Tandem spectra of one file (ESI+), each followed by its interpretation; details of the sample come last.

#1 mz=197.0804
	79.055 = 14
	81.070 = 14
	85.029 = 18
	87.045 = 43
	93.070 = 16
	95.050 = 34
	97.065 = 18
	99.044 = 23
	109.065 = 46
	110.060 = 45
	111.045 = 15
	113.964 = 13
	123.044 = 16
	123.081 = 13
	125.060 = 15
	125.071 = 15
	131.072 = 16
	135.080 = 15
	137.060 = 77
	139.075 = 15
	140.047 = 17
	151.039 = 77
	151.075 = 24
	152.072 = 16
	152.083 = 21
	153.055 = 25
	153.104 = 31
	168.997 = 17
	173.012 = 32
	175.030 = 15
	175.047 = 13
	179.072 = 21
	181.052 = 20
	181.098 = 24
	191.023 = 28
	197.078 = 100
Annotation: Mass differences fit CH2O2 to 151.075, C2H6O to 151.039, C2H4O2 to 137.060. Candidate ion formulas, none certain: C10H13O4+ (score 0.88, explains 62%). The first would be C10H12O4 as [M+H]+. Under C10H13O4+: fragment formulas: 153.055 C8H9O3+, 151.075 C9H11O2+, 151.039 C8H7O3+, 139.075 C8H11O2+, 137.060 C8H9O2+, 125.060 C7H9O2+, 123.044 C7H7O2+, 111.045 C6H7O2+, 109.065 C7H9O+, 99.044 C5H7O2+, 97.065 C6H9O+, 95.050 C6H7O+, 93.070 C7H9+, 87.045 C4H7O2+, 85.029 C4H5O2+, 81.070 C6H9+, 79.055 C6H7+. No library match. Eluted at 32 s.

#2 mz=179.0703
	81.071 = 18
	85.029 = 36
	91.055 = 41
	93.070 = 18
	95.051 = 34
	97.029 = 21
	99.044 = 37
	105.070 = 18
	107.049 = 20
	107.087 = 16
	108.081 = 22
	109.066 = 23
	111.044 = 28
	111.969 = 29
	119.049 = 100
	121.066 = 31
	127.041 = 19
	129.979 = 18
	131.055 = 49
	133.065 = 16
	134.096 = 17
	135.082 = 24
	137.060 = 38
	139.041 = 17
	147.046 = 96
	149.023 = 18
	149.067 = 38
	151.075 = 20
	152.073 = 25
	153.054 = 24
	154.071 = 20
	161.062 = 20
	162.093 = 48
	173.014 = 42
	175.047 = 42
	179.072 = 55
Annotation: The ion is C10H11O3+. Eluted at 32 s.

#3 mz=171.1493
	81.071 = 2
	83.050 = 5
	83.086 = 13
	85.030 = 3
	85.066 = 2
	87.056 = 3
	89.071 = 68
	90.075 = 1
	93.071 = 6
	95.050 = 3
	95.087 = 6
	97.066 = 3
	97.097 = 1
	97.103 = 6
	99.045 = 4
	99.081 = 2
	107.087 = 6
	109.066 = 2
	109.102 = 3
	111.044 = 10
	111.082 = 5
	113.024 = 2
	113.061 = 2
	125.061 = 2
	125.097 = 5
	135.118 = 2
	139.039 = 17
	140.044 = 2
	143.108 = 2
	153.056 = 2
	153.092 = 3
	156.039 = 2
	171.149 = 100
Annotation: C9H19N2O+; most likely C9H18N2O as [M+H]+. No structure assigned. Eluted at 3 s.
Chance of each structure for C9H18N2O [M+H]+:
3-Cyclohexyl-1,1-dimethylurea, CN(C)C(=O)NC1CCCCC1 0.25
1-Cyclohexyl-3-ethylurea, CCNC(=O)NC1CCCCC1 0.05
not listed 0.70
Fragment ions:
m/z 171.149 C9H19N2O+ precursor
m/z 111.082 C7H11O+
m/z 109.102 C8H13+
m/z 89.071 C3H9N2O+
m/z 87.056 C3H7N2O+
m/z 83.086 C6H11+

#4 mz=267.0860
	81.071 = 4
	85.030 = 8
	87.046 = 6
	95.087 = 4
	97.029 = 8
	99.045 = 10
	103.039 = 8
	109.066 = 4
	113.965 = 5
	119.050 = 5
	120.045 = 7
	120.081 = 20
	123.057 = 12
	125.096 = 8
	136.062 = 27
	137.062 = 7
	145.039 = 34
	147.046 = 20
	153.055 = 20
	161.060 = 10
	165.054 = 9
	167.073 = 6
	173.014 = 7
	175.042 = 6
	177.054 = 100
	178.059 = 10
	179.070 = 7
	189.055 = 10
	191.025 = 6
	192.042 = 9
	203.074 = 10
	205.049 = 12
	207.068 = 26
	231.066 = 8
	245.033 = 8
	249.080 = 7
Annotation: Fragments with one fitting formula: 153.055 C8H9O3+, 136.062 C5H6N5+, 125.096 C8H13O+, 120.081 C8H10N+, 103.039 C4H7O3+, 99.045 C5H7O2+, 97.029 C5H5O2+. No formula scored well. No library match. Eluted at 34 s.

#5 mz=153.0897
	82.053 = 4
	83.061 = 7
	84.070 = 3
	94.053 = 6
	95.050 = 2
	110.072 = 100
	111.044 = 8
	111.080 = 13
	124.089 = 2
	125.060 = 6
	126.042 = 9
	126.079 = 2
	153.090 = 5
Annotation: C9H13O2+; most likely C9H12O2 as [M+H]+. No structure assigned. Eluted at 10 s.

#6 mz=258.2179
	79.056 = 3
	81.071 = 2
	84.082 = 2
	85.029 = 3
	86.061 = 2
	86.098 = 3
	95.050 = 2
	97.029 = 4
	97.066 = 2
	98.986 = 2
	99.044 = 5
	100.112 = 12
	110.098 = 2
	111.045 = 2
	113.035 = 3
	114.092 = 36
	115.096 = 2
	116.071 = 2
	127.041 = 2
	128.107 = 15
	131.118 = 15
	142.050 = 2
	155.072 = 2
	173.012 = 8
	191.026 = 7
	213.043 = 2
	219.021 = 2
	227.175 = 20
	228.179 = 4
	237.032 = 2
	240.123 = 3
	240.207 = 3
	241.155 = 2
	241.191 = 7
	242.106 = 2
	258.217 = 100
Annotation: Tentative composition C13H28N3O2+. Eluted at 33 s.
Chance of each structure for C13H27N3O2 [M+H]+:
N-(4-acetamidobutyl)-6-(methylamino)hexanamide, CNCCCCCC(=O)NCCCCNC(C)=O 0.15
6-[6-(methylamino)hexanoylamino]hexanamide, CNCCCCCC(=O)NCCCCCC(N)=O 0.04
not listed 0.81
Fragment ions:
m/z 258.217 C13H28N3O2+ precursor
m/z 241.191 C13H25N2O2+
m/z 240.207 C13H26N3O+
m/z 227.175 C12H23N2O2+
m/z 131.118 C6H15N2O+
m/z 128.107 C7H14NO+
m/z 116.071 C5H10NO2+
m/z 114.092 C6H12NO+
m/z 113.035 C4H5N2O2+
m/z 100.112 C6H14N+
m/z 99.044 C5H7O2+
m/z 97.029 C5H5O2+
m/z 95.050 C6H7O+
m/z 85.029 C4H5O2+

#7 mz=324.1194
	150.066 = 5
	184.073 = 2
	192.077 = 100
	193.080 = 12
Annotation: Candidate ion formulas, none certain: C14H18N3O6+ (score 0.11, explains 83%). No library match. Eluted at 33 s.

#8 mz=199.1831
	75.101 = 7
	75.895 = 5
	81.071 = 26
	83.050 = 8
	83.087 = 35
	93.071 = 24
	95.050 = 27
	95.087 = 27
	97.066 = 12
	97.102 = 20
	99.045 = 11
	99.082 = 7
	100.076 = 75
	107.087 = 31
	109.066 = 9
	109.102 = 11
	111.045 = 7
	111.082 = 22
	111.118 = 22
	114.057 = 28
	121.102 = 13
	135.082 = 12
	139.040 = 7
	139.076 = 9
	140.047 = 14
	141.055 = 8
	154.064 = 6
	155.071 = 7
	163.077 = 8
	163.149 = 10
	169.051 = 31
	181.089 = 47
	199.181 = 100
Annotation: No formula scored well. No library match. Eluted at 6 s.

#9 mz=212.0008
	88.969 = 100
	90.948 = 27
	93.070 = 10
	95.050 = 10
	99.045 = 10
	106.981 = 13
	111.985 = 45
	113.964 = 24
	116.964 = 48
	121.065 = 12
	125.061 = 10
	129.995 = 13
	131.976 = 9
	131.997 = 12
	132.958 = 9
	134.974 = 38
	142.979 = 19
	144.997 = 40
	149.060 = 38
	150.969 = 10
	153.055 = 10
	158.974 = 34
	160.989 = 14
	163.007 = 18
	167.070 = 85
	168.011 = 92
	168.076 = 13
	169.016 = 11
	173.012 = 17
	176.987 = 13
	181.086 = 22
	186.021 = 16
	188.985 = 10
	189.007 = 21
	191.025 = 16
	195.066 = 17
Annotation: Likely iron adduct ion: FeC7H10NO3+. Eluted at 34 s.

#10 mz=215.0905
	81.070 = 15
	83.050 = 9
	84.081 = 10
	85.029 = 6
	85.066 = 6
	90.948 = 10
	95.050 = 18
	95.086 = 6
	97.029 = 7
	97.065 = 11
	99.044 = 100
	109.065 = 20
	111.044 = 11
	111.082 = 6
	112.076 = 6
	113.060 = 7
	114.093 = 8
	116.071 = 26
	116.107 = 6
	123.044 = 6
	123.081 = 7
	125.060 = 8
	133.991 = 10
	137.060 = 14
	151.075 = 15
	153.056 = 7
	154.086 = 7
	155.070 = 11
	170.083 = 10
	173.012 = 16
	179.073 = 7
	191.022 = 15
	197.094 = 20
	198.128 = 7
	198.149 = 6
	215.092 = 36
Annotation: Mass differences fit C2H4O2 to 155.070, CH2O2 + H2O to 151.075. Fragments with one fitting formula: 154.086 C8H12NO2+, 125.060 C7H9O2+, 123.044 C7H7O2+, 113.060 C6H9O2+, 112.076 C6H10NO+, 111.044 C6H7O2+, 109.065 C7H9O+, 99.044 C5H7O2+, 97.065 C6H9O+, 97.029 C5H5O2+, 95.086 C7H11+, 95.050 C6H7O+, 85.029 C4H5O2+, 84.081 C5H10N+, 83.050 C5H7O+, 81.070 C6H9+. No formula scored well. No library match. Eluted at 32 s.

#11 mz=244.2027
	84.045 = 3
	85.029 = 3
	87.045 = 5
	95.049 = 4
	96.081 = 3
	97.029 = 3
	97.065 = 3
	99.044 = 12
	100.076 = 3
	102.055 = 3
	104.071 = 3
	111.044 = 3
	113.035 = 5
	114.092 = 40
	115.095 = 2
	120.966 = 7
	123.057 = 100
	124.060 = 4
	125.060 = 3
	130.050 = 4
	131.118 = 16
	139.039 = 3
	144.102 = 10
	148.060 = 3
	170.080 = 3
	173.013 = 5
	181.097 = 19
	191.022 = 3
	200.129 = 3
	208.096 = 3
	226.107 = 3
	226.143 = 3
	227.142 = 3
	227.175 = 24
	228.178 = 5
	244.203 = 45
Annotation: Fragments with one fitting formula: 131.118 C6H15N2O+, 114.092 C6H12NO+, 99.044 C5H7O2+, 87.045 C4H7O2+. No formula scored well. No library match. Eluted at 34 s.

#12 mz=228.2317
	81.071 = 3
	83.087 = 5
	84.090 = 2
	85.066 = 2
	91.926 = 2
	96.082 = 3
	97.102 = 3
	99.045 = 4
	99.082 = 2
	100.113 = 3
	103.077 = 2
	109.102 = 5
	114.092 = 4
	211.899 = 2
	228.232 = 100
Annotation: Tentative composition C14H30NO+. Eluted at 4 s.

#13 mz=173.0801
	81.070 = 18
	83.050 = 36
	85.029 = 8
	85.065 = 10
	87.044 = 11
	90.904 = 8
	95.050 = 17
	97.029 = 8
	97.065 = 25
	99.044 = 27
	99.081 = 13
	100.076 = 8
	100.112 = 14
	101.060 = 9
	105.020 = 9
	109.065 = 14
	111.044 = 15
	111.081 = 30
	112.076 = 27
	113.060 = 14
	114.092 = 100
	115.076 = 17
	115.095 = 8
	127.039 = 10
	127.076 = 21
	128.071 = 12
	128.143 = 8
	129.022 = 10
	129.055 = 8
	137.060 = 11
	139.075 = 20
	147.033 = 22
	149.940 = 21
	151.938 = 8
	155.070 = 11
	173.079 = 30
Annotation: Tentative composition C8H13O4+. A better scan would help confirm this. Eluted at 32 s.
Fragment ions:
m/z 155.070 C8H11O3+
m/z 137.060 C8H9O2+
m/z 129.055 C6H9O3+
m/z 127.076 C7H11O2+
m/z 127.039 C6H7O3+
m/z 115.076 C6H11O2+
m/z 113.060 C6H9O2+
m/z 111.081 C7H11O+
m/z 111.044 C6H7O2+
m/z 109.065 C7H9O+
m/z 101.060 C5H9O2+
m/z 99.081 C6H11O+
m/z 99.044 C5H7O2+
m/z 97.065 C6H9O+
m/z 97.029 C5H5O2+
m/z 95.050 C6H7O+
m/z 87.044 C4H7O2+
m/z 85.065 C5H9O+
m/z 85.029 C4H5O2+
m/z 83.050 C5H7O+
m/z 81.070 C6H9+

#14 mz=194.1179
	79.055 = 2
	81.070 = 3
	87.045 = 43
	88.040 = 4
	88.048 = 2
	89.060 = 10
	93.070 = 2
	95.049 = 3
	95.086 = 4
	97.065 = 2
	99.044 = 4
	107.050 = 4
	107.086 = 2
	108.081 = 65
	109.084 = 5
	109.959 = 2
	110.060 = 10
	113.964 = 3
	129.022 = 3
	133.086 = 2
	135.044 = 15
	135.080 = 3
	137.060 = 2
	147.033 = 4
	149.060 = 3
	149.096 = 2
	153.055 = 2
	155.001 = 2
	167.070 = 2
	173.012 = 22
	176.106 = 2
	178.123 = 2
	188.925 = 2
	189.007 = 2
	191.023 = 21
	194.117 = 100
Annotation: Tentative composition C11H16NO2+. A better scan would help confirm this. Eluted at 31 s.
Fragment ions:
m/z 194.117 C11H16NO2+ precursor
m/z 149.060 C9H9O2+
m/z 135.044 C8H7O2+
m/z 110.060 C6H8NO+
m/z 108.081 C7H10N+
m/z 107.050 C7H7O+
m/z 99.044 C5H7O2+
m/z 95.086 C7H11+
m/z 95.049 C6H7O+
m/z 88.040 C3H6NO2+
m/z 87.045 C4H7O2+
m/z 81.070 C6H9+

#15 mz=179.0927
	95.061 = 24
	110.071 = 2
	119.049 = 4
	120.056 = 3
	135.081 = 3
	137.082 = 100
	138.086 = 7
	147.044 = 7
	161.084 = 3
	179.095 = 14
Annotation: C8H11N4O+; most likely C8H10N4O as [M+H]+. No structure assigned. A better scan would help confirm this. Eluted at 3 s.
Fragment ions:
m/z 179.095 C8H11N4O+ precursor
m/z 137.082 C6H9N4+
m/z 95.061 C5H7N2+

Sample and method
Organism listed for the study: Bike
Acquired on: Q Exactive
Study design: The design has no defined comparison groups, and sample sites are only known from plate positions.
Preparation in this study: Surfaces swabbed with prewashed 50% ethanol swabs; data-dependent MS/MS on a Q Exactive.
Extract: 50% ethanol swab
Material: swab of bike, helmet or lock surface
Setting: bike and helmet surfaces
Title: Wide MS Course Human Habitat Group 1
Accession: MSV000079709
